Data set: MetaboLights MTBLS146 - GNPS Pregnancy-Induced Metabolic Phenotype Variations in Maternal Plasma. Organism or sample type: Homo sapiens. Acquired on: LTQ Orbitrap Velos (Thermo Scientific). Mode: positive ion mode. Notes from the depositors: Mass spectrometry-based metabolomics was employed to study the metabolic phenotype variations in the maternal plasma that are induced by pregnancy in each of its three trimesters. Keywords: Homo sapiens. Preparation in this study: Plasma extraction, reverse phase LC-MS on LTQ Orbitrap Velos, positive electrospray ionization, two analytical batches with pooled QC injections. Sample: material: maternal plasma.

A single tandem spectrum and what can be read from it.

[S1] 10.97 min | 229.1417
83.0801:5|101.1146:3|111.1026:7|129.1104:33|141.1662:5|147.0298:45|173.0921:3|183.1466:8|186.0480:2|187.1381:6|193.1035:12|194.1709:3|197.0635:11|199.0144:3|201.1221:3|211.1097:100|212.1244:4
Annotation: Tentative composition C12H21O4+. This scan alone may not settle the call. Some main peaks are unassigned, so the spectrum may be mixed.
